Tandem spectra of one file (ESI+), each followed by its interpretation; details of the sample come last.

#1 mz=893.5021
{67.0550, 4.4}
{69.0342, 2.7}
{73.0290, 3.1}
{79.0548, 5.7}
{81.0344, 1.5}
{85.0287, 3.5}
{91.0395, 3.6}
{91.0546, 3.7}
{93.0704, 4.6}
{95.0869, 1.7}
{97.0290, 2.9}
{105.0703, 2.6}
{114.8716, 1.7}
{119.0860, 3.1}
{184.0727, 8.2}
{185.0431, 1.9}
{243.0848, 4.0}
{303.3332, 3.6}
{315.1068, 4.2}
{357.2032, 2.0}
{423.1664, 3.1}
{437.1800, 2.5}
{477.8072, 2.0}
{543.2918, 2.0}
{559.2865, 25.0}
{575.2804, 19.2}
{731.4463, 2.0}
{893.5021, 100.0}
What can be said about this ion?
Low-mass fragments fit 119.0860 C9H11+, 105.0703 C8H9+, 97.0290 C5H5O2+, 93.0704 C7H9+, 91.0546 C7H7+, 91.0395 C3H7O3+, 85.0287 C4H5O2+, 79.0548 C6H7+, 73.0290 C3H5O2+. Formula: undetermined. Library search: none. It comes off at 10.3 min.

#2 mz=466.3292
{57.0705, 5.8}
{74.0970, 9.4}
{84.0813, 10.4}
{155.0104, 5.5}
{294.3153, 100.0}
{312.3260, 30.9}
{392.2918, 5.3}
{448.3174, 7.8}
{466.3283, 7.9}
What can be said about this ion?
The ion is C23H49NO6P+. It comes off at 10.3 min.

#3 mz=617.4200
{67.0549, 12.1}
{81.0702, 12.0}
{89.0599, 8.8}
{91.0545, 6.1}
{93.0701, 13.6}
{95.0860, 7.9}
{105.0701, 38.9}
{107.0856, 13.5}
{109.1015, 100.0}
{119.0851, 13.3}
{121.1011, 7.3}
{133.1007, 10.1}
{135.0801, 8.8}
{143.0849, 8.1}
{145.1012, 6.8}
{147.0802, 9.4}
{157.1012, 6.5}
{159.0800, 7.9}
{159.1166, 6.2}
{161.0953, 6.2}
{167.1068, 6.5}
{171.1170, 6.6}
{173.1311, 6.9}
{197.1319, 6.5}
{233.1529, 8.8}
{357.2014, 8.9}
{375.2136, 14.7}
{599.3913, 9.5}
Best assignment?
C40H57O5+; most likely C40H56O5 as [M+H]+. No structure assigned. It comes off at 10.3 min.
Peak assignments: 67.0549 = C5H7+; 81.0702 = C6H9+; 91.0545 = C7H7+; 93.0701 = C7H9+; 95.0860 = C7H11+; 105.0701 = C8H9+; 107.0856 = C8H11+; 109.1015 = C8H13+; 119.0851 = C9H11+; 121.1011 = C9H13+; 133.1007 = C10H13+; 135.0801 = C9H11O+; 145.1012 = C11H13+; 147.0802 = C10H11O+; 157.1012 = C12H13+; 159.0800 = C11H11O+; 159.1166 = C12H15+; 167.1068 = C10H15O2+; 171.1170 = C13H15+

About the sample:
Source given for the study: environmental samples
MS platform: Q Exactive HF
Preparation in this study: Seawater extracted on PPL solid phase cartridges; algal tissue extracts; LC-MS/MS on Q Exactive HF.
Setting: kelp forest site 1
Material: algal tissue extract
Data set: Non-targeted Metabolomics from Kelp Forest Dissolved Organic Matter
